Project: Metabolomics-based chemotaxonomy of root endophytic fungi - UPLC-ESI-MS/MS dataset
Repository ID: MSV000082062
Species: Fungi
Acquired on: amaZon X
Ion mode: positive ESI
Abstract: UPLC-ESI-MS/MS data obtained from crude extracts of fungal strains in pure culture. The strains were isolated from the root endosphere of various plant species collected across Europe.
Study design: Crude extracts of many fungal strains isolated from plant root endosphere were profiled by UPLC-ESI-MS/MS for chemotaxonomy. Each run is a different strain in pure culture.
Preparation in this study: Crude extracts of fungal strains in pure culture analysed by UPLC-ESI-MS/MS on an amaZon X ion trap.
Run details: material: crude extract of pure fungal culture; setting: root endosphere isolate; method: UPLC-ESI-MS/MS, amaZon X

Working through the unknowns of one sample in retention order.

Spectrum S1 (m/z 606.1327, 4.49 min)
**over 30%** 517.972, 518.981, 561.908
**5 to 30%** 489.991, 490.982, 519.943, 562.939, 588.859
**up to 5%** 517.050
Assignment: Likely inorganic or metal-containing ion.

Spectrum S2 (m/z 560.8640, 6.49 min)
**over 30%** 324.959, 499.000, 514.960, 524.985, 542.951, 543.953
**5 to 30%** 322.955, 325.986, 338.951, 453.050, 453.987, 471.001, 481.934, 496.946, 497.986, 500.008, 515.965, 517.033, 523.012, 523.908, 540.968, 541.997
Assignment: Likely inorganic or metal-containing ion.

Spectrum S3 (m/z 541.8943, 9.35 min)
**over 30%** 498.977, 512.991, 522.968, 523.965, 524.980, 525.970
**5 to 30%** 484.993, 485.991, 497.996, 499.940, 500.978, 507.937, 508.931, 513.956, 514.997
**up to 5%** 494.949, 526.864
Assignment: Likely inorganic or metal-containing ion.

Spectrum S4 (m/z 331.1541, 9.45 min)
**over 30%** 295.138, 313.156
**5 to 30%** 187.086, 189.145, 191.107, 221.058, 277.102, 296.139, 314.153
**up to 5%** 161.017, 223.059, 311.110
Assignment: Ion formula probably C19H23O5+. Much of the strong signal is not assigned to this ion.
